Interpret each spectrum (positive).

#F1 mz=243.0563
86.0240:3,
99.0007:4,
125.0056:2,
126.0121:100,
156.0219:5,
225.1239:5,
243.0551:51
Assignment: [M+H]+ of C8H10N4O3S, probably CON=C(C(=O)NCC=O)c1csc(N)n1. Estimated probability 0.71. RT = 9.0 min.
Peaks:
- 126.0121: C4H4N3S+
- 156.0219: C5H6N3OS+ from *C(=NOC)c1csc(N)n1
- 243.0551: C8H11N4O3S+ precursor
Structure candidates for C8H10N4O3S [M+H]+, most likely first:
- CON=C(C(=O)NCC=O)c1csc(N)n1 (71%)
- not listed (29%)

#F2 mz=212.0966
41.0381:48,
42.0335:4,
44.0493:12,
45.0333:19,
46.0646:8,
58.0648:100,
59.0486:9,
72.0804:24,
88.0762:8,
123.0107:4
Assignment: [M]+ of C7H18NO4S, probably C[N+](C)(CCO)CCCS(=O)(=O)[O-]. Estimated probability 0.81. RT = 7.5 min.
Peaks:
- 41.0381: C3H5+
- 42.0335: C2H4N+
- 44.0493: C2H6N+
- 45.0333: C2H5O+
- 46.0646: C2H8N+
- 58.0648: C3H8N+ dimethyliminium
- 59.0486: C3H7O+
- 72.0804: C4H10N+
- 88.0762: C4H10NO+
Structure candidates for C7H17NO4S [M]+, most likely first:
- C[N+](C)(CCO)CCCS(=O)(=O)[O-] (81%)
- not listed (19%)

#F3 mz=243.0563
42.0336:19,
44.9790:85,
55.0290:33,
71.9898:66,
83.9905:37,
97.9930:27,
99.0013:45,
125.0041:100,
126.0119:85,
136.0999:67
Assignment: Tentatively CON=C(C(=O)NCC=O)c1csc(N)n1 (C8H10N4O3S, [M+H]+). Estimated probability 0.65. RT = 9.1 min.
Peaks:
- 42.0336: C2H4N+
- 44.9790: CHS+
- 55.0290: C2H3N2+
- 71.9898: C2H2NS+
- 83.9905: C3H2NS+
- 97.9930: C3H2N2S+•
- 99.0013: C3H3N2S+
- 125.0041: C4H3N3S+•
- 126.0119: C4H4N3S+
Structure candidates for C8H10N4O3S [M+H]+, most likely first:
- CON=C(C(=O)NCC=O)c1csc(N)n1 (65%)
- not listed (35%)

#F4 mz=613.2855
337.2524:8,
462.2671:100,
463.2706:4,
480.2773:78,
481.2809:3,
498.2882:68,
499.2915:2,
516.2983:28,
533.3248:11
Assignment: Tentatively 3-Sulfocholyltaurine, CC(CCC(=O)NCCS(=O)(=O)O)C1CCC2C3C(O)CC4CC(OS(=O)(=O)O)CCC4(C)C3CC(O)C12C or a related isomer (C26H45NO10S2, [M+NH4]+). Estimated probability 0.52. RT = 7.4 min.
Peaks:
- 462.2671: C22H40NO9+
- 480.2773: C22H42NO10+
- 516.2983: C26H46NO7S+ (H3NO3S lost)
- 533.3248: C26H49N2O7S+ (SO3 lost)
Structure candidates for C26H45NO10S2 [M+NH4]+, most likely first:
- 3-Sulfocholyltaurine, CC(CCC(=O)NCCS(=O)(=O)O)C1CCC2C3C(O)CC4CC(OS(=O)(=O)O)CCC4(C)C3CC(O)C12C (20%)
- CC(CCC(=O)NCCS(=O)(=O)O)C1CCC2C3C(OS(=O)(=O)O)CC4CC(O)CCC4(C)C3CC(O)C12C (10%)
- CC(CCC(=O)NCCS(=O)(=O)O)C1CCC2C3C(OS(=O)(=O)O)C(O)C4CC(O)CCC4(C)C3CCC12C (4%)
- not listed (66%)

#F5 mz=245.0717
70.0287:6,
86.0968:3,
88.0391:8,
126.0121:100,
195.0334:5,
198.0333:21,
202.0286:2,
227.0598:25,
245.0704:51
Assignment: Tentatively CON=C(C(=O)NCCO)c1csc(N)n1 (C8H12N4O3S, [M+H]+). Estimated probability 0.54. RT = 6.8 min.
Peaks:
- 70.0287: C3H4NO+
- 88.0391: C3H6NO2+
- 126.0121: C4H4N3S+
- 195.0334: C7H7N4OS+ (CH6O2 lost)
- 198.0333: C7H8N3O2S+ (CH5NO lost)
- 227.0598: C8H11N4O2S+ (H2O lost)
- 245.0704: C8H13N4O3S+ precursor
Structure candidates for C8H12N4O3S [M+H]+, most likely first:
- CON=C(C(=O)NCCO)c1csc(N)n1 (54%)
- not listed (46%)

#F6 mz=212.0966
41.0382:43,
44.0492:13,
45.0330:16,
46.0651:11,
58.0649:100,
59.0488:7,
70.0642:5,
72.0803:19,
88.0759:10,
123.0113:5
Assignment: [M]+ of C7H18NO4S, probably C[N+](C)(CCO)CCCS(=O)(=O)[O-]. Estimated probability 0.81. RT = 9.0 min.
Peaks:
- 41.0382: C3H5+
- 44.0492: C2H6N+
- 45.0330: C2H5O+
- 46.0651: C2H8N+
- 58.0649: C3H8N+ dimethyliminium
- 59.0488: C3H7O+
- 70.0642: C4H8N+
- 72.0803: C4H10N+
- 88.0759: C4H10NO+
- 123.0113: C3H7O3S+ (C4H11NO lost)
Structure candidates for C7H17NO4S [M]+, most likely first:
- C[N+](C)(CCO)CCCS(=O)(=O)[O-] (81%)
- not listed (19%)

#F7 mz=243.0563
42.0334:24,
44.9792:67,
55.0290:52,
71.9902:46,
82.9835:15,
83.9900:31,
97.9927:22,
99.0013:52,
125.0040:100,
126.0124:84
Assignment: Tentatively CON=C(C(=O)NCC=O)c1csc(N)n1 (C8H10N4O3S, [M+H]+). Estimated probability 0.68. RT = 8.5 min.
Peaks:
- 42.0334: C2H4N+
- 44.9792: CHS+
- 55.0290: C2H3N2+
- 71.9902: C2H2NS+
- 83.9900: C3H2NS+
- 97.9927: C3H2N2S+•
- 99.0013: C3H3N2S+
- 125.0040: C4H3N3S+•
- 126.0124: C4H4N3S+
Structure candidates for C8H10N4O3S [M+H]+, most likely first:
- CON=C(C(=O)NCC=O)c1csc(N)n1 (68%)
- not listed (32%)

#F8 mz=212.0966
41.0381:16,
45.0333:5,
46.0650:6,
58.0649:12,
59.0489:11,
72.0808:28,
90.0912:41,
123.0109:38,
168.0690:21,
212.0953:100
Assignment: Composition C7H18NO4S+; not identified further. Estimated probability 1.00. RT = 9.0 min.
Peaks:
- 41.0381: C3H5+
- 45.0333: C2H5O+
- 46.0650: C2H8N+
- 58.0649: C3H8N+
- 59.0489: C3H7O+
- 72.0808: C4H10N+
- 90.0912: C4H12NO+
- 123.0109: C3H7O3S+ (C4H11NO lost)
- 168.0690: C5H14NO3S+ (C2H4O lost)
- 212.0953: C7H18NO4S+ precursor
Structure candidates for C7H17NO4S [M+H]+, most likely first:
- C[N+](C)(CCO)CCCS(=O)(=O)[O-] (30%)
- not listed (70%)

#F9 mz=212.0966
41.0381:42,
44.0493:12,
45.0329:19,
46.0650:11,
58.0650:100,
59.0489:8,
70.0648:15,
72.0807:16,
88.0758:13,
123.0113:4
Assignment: [M]+ of C7H18NO4S, probably C[N+](C)(CCO)CCCS(=O)(=O)[O-]. Estimated probability 0.81. RT = 7.9 min.
Peaks:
- 41.0381: C3H5+
- 44.0493: C2H6N+
- 45.0329: C2H5O+
- 46.0650: C2H8N+
- 58.0650: C3H8N+ dimethyliminium
- 59.0489: C3H7O+
- 70.0648: C4H8N+
- 72.0807: C4H10N+
- 88.0758: C4H10NO+
- 123.0113: C3H7O3S+ (C4H11NO lost)
Structure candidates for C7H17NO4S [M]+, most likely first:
- C[N+](C)(CCO)CCCS(=O)(=O)[O-] (81%)
- not listed (19%)

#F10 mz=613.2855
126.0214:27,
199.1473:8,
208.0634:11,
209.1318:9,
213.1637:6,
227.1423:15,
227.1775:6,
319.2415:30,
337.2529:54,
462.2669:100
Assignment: Tentatively 3-Sulfocholyltaurine, CC(CCC(=O)NCCS(=O)(=O)O)C1CCC2C3C(O)CC4CC(OS(=O)(=O)O)CCC4(C)C3CC(O)C12C or a related isomer (C26H45NO10S2, [M+NH4]+). Class: Steroids and steroid derivatives. Estimated probability 0.53. RT = 7.4 min.
Peaks:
- 126.0214: C2H8NO3S+
- 199.1473: C15H19+
- 208.0634: C7H14NO4S+
- 213.1637: C16H21+
- 227.1423: C16H19O+
- 462.2669: C22H40NO9+
Structure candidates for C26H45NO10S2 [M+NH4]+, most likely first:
- 3-Sulfocholyltaurine, CC(CCC(=O)NCCS(=O)(=O)O)C1CCC2C3C(O)CC4CC(OS(=O)(=O)O)CCC4(C)C3CC(O)C12C (30%)
- CC(CCC(=O)NCCS(=O)(=O)O)C1CCC2C3C(OS(=O)(=O)O)CC4CC(O)CCC4(C)C3CC(O)C12C (10%)
- not listed (60%)

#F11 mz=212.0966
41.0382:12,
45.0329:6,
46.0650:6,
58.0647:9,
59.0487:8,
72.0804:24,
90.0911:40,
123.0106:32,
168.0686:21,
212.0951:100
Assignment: Composition C7H18NO4S+; not identified further. Class: Organic sulfonic acids and derivatives. Estimated probability 1.00. RT = 7.5 min.
Peaks:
- 41.0382: C3H5+
- 45.0329: C2H5O+
- 46.0650: C2H8N+
- 58.0647: C3H8N+
- 59.0487: C3H7O+
- 72.0804: C4H10N+
- 90.0911: C4H12NO+
- 123.0106: C3H7O3S+ (C4H11NO lost)
- 168.0686: C5H14NO3S+ (C2H4O lost)
- 212.0951: C7H18NO4S+ precursor
Structure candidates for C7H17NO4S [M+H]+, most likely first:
- C[N+](C)(CCO)CCCS(=O)(=O)[O-] (30%)
- not listed (70%)

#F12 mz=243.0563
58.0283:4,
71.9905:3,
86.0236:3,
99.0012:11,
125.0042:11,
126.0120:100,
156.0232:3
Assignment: [M+H]+ of C8H10N4O3S, probably CON=C(C(=O)NCC=O)c1csc(N)n1. Class: Azoles. Estimated probability 0.72. RT = 8.0 min.
Peaks:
- 58.0283: C2H4NO+
- 99.0012: C3H3N2S+
- 125.0042: C4H3N3S+•
- 126.0120: C4H4N3S+
Structure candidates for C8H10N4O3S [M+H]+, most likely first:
- CON=C(C(=O)NCC=O)c1csc(N)n1 (72%)
- not listed (28%)

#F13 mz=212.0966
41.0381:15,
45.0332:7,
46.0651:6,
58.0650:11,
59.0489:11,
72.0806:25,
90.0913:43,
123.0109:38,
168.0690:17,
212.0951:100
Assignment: Composition C7H18NO4S+; not identified further. Estimated probability 1.00. RT = 8.5 min.
Peaks:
- 41.0381: C3H5+
- 45.0332: C2H5O+
- 46.0651: C2H8N+
- 58.0650: C3H8N+
- 59.0489: C3H7O+
- 72.0806: C4H10N+
- 90.0913: C4H12NO+
- 123.0109: C3H7O3S+ (C4H11NO lost)
- 168.0690: C5H14NO3S+ (C2H4O lost)
- 212.0951: C7H18NO4S+ precursor
Structure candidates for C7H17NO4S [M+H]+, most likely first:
- C[N+](C)(CCO)CCCS(=O)(=O)[O-] (30%)
- not listed (70%)

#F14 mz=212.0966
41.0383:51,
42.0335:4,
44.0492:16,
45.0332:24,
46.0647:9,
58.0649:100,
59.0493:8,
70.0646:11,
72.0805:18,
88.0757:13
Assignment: [M]+ of C7H18NO4S, probably C[N+](C)(CCO)CCCS(=O)(=O)[O-]. Estimated probability 0.81. RT = 8.0 min.
Peaks:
- 41.0383: C3H5+
- 42.0335: C2H4N+
- 44.0492: C2H6N+
- 45.0332: C2H5O+
- 46.0647: C2H8N+
- 58.0649: C3H8N+ dimethyliminium
- 59.0493: C3H7O+
- 70.0646: C4H8N+
- 72.0805: C4H10N+
- 88.0757: C4H10NO+
Structure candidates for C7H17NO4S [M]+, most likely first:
- C[N+](C)(CCO)CCCS(=O)(=O)[O-] (81%)
- not listed (19%)

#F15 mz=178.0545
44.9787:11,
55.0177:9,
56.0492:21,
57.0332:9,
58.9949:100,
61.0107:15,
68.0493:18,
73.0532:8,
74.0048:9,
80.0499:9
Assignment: Ion C6H12NO3S+, likely [M+H]+ of C6H11NO3S; structure open. Estimated probability 0.77. RT = 9.0 min.
Peaks:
- 44.9787: CHS+
- 55.0177: C3H3O+
- 56.0492: C3H6N+
- 57.0332: C3H5O+
- 58.9949: C2H3S+
- 61.0107: C2H5S+
- 68.0493: C4H6N+
- 74.0048: C2H4NS+
- 80.0499: C5H6N+ (CH6O3S lost)
Structure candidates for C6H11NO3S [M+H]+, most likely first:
- 2-(2-hydroxyethyl)-1,3-thiazolidine-4-carboxylic acid, O=C(O)C1CSC(CCO)N1 (21%)
- S-(propanal-3-yl)-cysteine, NC(CSCCC=O)C(=O)O (5%)
- CC(O)C1NC(C(=O)O)CS1 (in silico) (4%)
- not listed (70%)

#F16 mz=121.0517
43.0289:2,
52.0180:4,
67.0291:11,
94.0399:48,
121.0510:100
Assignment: [M+H]+ of C5H4N4, probably Purine, c1ncc2nc[nH]c2n1. Estimated probability 0.86. RT = 9.2 min.
Peaks:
- 52.0180: C3H2N+ (C2H3N3 lost)
- 67.0291: C3H3N2+ (C2H2N2 lost)
- 94.0399: C4H4N3+ (HCN lost)
- 121.0510: C5H5N4+ precursor
Structure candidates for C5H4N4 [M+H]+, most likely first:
- Purine, c1ncc2nc[nH]c2n1 (86%)
- not listed (14%)

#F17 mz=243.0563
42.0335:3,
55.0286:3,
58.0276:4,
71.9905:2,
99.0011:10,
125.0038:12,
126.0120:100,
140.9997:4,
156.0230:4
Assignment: [M+H]+ of C8H10N4O3S, probably CON=C(C(=O)NCC=O)c1csc(N)n1. Estimated probability 0.72. RT = 8.5 min.
Peaks:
- 99.0011: C3H3N2S+
- 125.0038: C4H3N3S+•
- 126.0120: C4H4N3S+
Structure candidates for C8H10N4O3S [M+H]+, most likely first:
- CON=C(C(=O)NCC=O)c1csc(N)n1 (72%)
- not listed (28%)

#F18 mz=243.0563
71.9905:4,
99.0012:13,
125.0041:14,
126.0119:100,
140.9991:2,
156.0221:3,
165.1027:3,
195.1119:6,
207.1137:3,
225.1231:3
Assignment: [M+H]+ of C8H10N4O3S, probably CON=C(C(=O)NCC=O)c1csc(N)n1. Class: Azoles. Estimated probability 0.72. RT = 9.0 min.
Peaks:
- 99.0012: C3H3N2S+
- 125.0041: C4H3N3S+•
- 126.0119: C4H4N3S+
Structure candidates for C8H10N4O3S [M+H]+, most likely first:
- CON=C(C(=O)NCC=O)c1csc(N)n1 (72%)
- not listed (28%)

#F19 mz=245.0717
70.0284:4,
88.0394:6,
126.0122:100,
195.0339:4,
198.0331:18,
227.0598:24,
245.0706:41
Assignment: Tentatively CON=C(C(=O)NCCO)c1csc(N)n1 (C8H12N4O3S, [M+H]+). Estimated probability 0.54. RT = 6.9 min.
Peaks:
- 70.0284: C3H4NO+
- 88.0394: C3H6NO2+
- 126.0122: C4H4N3S+
- 195.0339: C7H7N4OS+ (CH6O2 lost)
- 198.0331: C7H8N3O2S+ (CH5NO lost)
- 227.0598: C8H11N4O2S+ (H2O lost)
- 245.0706: C8H13N4O3S+ precursor
Structure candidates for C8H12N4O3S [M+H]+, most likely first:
- CON=C(C(=O)NCCO)c1csc(N)n1 (54%)
- not listed (46%)

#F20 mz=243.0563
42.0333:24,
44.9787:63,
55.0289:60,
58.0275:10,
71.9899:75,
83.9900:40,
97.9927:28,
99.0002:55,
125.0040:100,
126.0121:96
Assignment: Tentatively CON=C(C(=O)NCC=O)c1csc(N)n1 (C8H10N4O3S, [M+H]+). Estimated probability 0.68. RT = 7.5 min.
Peaks:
- 42.0333: C2H4N+
- 44.9787: CHS+
- 55.0289: C2H3N2+
- 71.9899: C2H2NS+
- 83.9900: C3H2NS+
- 97.9927: C3H2N2S+•
- 99.0002: C3H3N2S+
- 125.0040: C4H3N3S+•
- 126.0121: C4H4N3S+
Structure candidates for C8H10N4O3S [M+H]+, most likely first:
- CON=C(C(=O)NCC=O)c1csc(N)n1 (68%)
- not listed (32%)

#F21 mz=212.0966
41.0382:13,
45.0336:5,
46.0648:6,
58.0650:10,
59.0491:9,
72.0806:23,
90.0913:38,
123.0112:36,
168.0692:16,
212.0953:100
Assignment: Composition C7H18NO4S+; not identified further. Estimated probability 1.00. RT = 8.0 min.
Peaks:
- 41.0382: C3H5+
- 45.0336: C2H5O+
- 46.0648: C2H8N+
- 58.0650: C3H8N+
- 59.0491: C3H7O+
- 72.0806: C4H10N+
- 90.0913: C4H12NO+
- 123.0112: C3H7O3S+ (C4H11NO lost)
- 168.0692: C5H14NO3S+ (C2H4O lost)
- 212.0953: C7H18NO4S+ precursor
Structure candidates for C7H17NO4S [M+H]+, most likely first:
- C[N+](C)(CCO)CCCS(=O)(=O)[O-] (30%)
- not listed (70%)

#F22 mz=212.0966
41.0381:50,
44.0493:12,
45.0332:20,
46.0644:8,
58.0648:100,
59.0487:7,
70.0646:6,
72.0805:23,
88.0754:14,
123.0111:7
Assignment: [M]+ of C7H18NO4S, probably C[N+](C)(CCO)CCCS(=O)(=O)[O-]. Class: Organic sulfonic acids and derivatives. Estimated probability 0.81. RT = 8.5 min.
Peaks:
- 41.0381: C3H5+
- 44.0493: C2H6N+
- 45.0332: C2H5O+
- 46.0644: C2H8N+
- 58.0648: C3H8N+ dimethyliminium
- 59.0487: C3H7O+
- 70.0646: C4H8N+
- 72.0805: C4H10N+
- 88.0754: C4H10NO+
- 123.0111: C3H7O3S+ (C4H11NO lost)
Structure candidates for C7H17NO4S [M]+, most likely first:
- C[N+](C)(CCO)CCCS(=O)(=O)[O-] (81%)
- not listed (19%)

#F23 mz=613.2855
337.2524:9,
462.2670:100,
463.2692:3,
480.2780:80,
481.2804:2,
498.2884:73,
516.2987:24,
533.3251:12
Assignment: Tentatively 3-Sulfocholyltaurine, CC(CCC(=O)NCCS(=O)(=O)O)C1CCC2C3C(O)CC4CC(OS(=O)(=O)O)CCC4(C)C3CC(O)C12C or a related isomer (C26H45NO10S2, [M+NH4]+). Estimated probability 0.52. RT = 7.4 min.
Peaks:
- 462.2670: C22H40NO9+
- 480.2780: C22H42NO10+
- 516.2987: C26H46NO7S+ (H3NO3S lost)
- 533.3251: C26H49N2O7S+ (SO3 lost)
Structure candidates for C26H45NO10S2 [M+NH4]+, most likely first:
- 3-Sulfocholyltaurine, CC(CCC(=O)NCCS(=O)(=O)O)C1CCC2C3C(O)CC4CC(OS(=O)(=O)O)CCC4(C)C3CC(O)C12C (20%)
- CC(CCC(=O)NCCS(=O)(=O)O)C1CCC2C3C(OS(=O)(=O)O)CC4CC(O)CCC4(C)C3CC(O)C12C (10%)
- CC(CCC(=O)NCCS(=O)(=O)O)C1CCC2C3C(OS(=O)(=O)O)C(O)C4CC(O)CCC4(C)C3CCC12C (4%)
- not listed (66%)

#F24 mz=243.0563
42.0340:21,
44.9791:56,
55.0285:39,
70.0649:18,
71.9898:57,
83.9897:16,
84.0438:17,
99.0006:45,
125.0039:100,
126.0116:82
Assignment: Tentatively CON=C(C(=O)NCC=O)c1csc(N)n1 (C8H10N4O3S, [M+H]+). Estimated probability 0.65. RT = 7.3 min.
Peaks:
- 42.0340: C2H4N+
- 44.9791: CHS+
- 55.0285: C2H3N2+
- 70.0649: C4H8N+
- 71.9898: C2H2NS+
- 83.9897: C3H2NS+
- 84.0438: C4H6NO+
- 99.0006: C3H3N2S+
- 125.0039: C4H3N3S+•
- 126.0116: C4H4N3S+
Structure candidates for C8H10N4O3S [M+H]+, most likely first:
- CON=C(C(=O)NCC=O)c1csc(N)n1 (65%)
- not listed (35%)

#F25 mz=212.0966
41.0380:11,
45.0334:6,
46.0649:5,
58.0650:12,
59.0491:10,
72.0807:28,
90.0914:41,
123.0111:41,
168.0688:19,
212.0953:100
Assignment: Composition C7H18NO4S+; not identified further. Estimated probability 1.00. RT = 8.4 min.
Peaks:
- 41.0380: C3H5+
- 45.0334: C2H5O+
- 46.0649: C2H8N+
- 58.0650: C3H8N+
- 59.0491: C3H7O+
- 72.0807: C4H10N+
- 90.0914: C4H12NO+
- 123.0111: C3H7O3S+ (C4H11NO lost)
- 168.0688: C5H14NO3S+ (C2H4O lost)
- 212.0953: C7H18NO4S+ precursor
Structure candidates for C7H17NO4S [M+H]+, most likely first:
- C[N+](C)(CCO)CCCS(=O)(=O)[O-] (30%)
- not listed (70%)

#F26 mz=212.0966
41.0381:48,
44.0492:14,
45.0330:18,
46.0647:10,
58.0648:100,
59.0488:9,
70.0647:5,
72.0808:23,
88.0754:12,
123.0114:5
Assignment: [M]+ of C7H18NO4S, probably C[N+](C)(CCO)CCCS(=O)(=O)[O-]. Class: Organic sulfonic acids and derivatives. Estimated probability 0.81. RT = 9.1 min.
Peaks:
- 41.0381: C3H5+
- 44.0492: C2H6N+
- 45.0330: C2H5O+
- 46.0647: C2H8N+
- 58.0648: C3H8N+ dimethyliminium
- 59.0488: C3H7O+
- 70.0647: C4H8N+
- 72.0808: C4H10N+
- 88.0754: C4H10NO+
- 123.0114: C3H7O3S+ (C4H11NO lost)
Structure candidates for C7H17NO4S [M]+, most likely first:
- C[N+](C)(CCO)CCCS(=O)(=O)[O-] (81%)
- not listed (19%)

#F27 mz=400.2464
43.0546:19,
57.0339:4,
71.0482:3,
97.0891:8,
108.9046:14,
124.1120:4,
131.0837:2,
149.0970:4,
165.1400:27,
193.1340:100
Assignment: Ion C19H34N3O6+, likely [M+NH4]+ of C19H30N2O6; structure open. A better scan would help confirm this. Estimated probability 0.86. RT = 6.8 min.
Peaks:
- 43.0546: C3H7+
- 124.1120: C8H14N+
- 193.1340: C11H17N2O+

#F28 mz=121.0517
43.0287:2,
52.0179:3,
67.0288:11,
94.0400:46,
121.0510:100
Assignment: [M+H]+ of C5H4N4, probably Purine, c1ncc2nc[nH]c2n1. Estimated probability 0.86. RT = 7.8 min.
Peaks:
- 52.0179: C3H2N+ (C2H3N3 lost)
- 67.0288: C3H3N2+ (C2H2N2 lost)
- 94.0400: C4H4N3+ (HCN lost)
- 121.0510: C5H5N4+ precursor
Structure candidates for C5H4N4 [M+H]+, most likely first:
- Purine, c1ncc2nc[nH]c2n1 (86%)
- not listed (14%)

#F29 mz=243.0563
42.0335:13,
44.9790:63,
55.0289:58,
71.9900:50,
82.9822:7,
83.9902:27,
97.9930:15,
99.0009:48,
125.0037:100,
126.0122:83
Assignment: Tentatively CON=C(C(=O)NCC=O)c1csc(N)n1 (C8H10N4O3S, [M+H]+). Class: Azoles. Estimated probability 0.68. RT = 8.0 min.
Peaks:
- 42.0335: C2H4N+
- 44.9790: CHS+
- 55.0289: C2H3N2+
- 71.9900: C2H2NS+
- 83.9902: C3H2NS+
- 97.9930: C3H2N2S+•
- 99.0009: C3H3N2S+
- 125.0037: C4H3N3S+•
- 126.0122: C4H4N3S+
Structure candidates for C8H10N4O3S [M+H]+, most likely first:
- CON=C(C(=O)NCC=O)c1csc(N)n1 (68%)
- not listed (32%)

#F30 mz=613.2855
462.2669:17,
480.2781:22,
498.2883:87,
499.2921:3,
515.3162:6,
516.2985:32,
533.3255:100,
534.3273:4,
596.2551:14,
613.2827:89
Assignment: Tentatively 3-Sulfocholyltaurine, CC(CCC(=O)NCCS(=O)(=O)O)C1CCC2C3C(O)CC4CC(OS(=O)(=O)O)CCC4(C)C3CC(O)C12C or a related isomer (C26H45NO10S2, [M+NH4]+). Class: Steroids and steroid derivatives. Estimated probability 0.52. RT = 7.4 min.
Peaks:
- 462.2669: C22H40NO9+
- 515.3162: C26H47N2O6S+ (H2O4S lost)
- 516.2985: C26H46NO7S+ (H3NO3S lost)
- 533.3255: C26H49N2O7S+ (SO3 lost)
- 596.2551: C26H46NO10S2+ (NH3 lost)
- 613.2827: C26H49N2O10S2+ precursor
Structure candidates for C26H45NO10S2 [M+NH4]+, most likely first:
- 3-Sulfocholyltaurine, CC(CCC(=O)NCCS(=O)(=O)O)C1CCC2C3C(O)CC4CC(OS(=O)(=O)O)CCC4(C)C3CC(O)C12C (19%)
- CC(CCC(=O)NCCS(=O)(=O)O)C1CCC2C3C(OS(=O)(=O)O)CC4CC(O)CCC4(C)C3CC(O)C12C (10%)
- CC(CCC(=O)NCCS(=O)(=O)O)C1CCC2C3C(OS(=O)(=O)O)C(O)C4CC(O)CCC4(C)C3CCC12C (4%)
- not listed (67%)

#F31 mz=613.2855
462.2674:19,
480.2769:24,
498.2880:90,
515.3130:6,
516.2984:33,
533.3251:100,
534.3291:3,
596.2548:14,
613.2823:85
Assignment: Tentatively 3-Sulfocholyltaurine, CC(CCC(=O)NCCS(=O)(=O)O)C1CCC2C3C(O)CC4CC(OS(=O)(=O)O)CCC4(C)C3CC(O)C12C or a related isomer (C26H45NO10S2, [M+NH4]+). Estimated probability 0.52. RT = 7.4 min.
Peaks:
- 462.2674: C22H40NO9+
- 515.3130: C26H47N2O6S+ (H2O4S lost)
- 516.2984: C26H46NO7S+ (H3NO3S lost)
- 533.3251: C26H49N2O7S+ (SO3 lost)
- 596.2548: C26H46NO10S2+ (NH3 lost)
- 613.2823: C26H49N2O10S2+ precursor
Structure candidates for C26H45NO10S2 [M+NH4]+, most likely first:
- 3-Sulfocholyltaurine, CC(CCC(=O)NCCS(=O)(=O)O)C1CCC2C3C(O)CC4CC(OS(=O)(=O)O)CCC4(C)C3CC(O)C12C (19%)
- CC(CCC(=O)NCCS(=O)(=O)O)C1CCC2C3C(OS(=O)(=O)O)CC4CC(O)CCC4(C)C3CC(O)C12C (10%)
- CC(CCC(=O)NCCS(=O)(=O)O)C1CCC2C3C(OS(=O)(=O)O)C(O)C4CC(O)CCC4(C)C3CCC12C (4%)
- not listed (67%)

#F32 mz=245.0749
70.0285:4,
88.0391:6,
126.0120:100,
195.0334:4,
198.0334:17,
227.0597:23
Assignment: Ion C8H13N4O3S+, likely [M+H]+ of C8H12N4O3S; structure open. Estimated probability 0.72. RT = 7.3 min.
Peaks:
- 70.0285: C3H4NO+
- 88.0391: C3H6NO2+
- 126.0120: C4H4N3S+
- 198.0334: C7H8N3O2S+ (CH5NO lost)
- 227.0597: C8H11N4O2S+ (H2O lost)

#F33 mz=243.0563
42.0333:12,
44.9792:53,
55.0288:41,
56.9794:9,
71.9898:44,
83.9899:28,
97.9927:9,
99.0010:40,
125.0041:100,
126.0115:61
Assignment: Tentatively CON=C(C(=O)NCC=O)c1csc(N)n1 (C8H10N4O3S, [M+H]+). Estimated probability 0.68. RT = 8.0 min.
Peaks:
- 42.0333: C2H4N+
- 44.9792: CHS+
- 55.0288: C2H3N2+
- 56.9794: C2HS+
- 71.9898: C2H2NS+
- 83.9899: C3H2NS+
- 99.0010: C3H3N2S+
- 125.0041: C4H3N3S+•
- 126.0115: C4H4N3S+
Structure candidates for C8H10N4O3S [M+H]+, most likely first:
- CON=C(C(=O)NCC=O)c1csc(N)n1 (68%)
- not listed (32%)

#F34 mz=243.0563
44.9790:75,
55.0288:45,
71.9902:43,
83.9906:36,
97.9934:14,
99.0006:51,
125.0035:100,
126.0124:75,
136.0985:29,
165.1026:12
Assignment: Tentatively CON=C(C(=O)NCC=O)c1csc(N)n1 (C8H10N4O3S, [M+H]+). Estimated probability 0.66. RT = 9.0 min.
Peaks:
- 44.9790: CHS+
- 55.0288: C2H3N2+
- 71.9902: C2H2NS+
- 83.9906: C3H2NS+
- 97.9934: C3H2N2S+•
- 99.0006: C3H3N2S+
- 125.0035: C4H3N3S+•
- 126.0124: C4H4N3S+
Structure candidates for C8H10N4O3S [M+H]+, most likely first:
- CON=C(C(=O)NCC=O)c1csc(N)n1 (66%)
- not listed (34%)

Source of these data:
Species: Mus musculus
Acquired on: Agilent 6545 series quadrupole
Mouse group: B
Time: day 6
Strain: C57BL/6
Material: feces
Project: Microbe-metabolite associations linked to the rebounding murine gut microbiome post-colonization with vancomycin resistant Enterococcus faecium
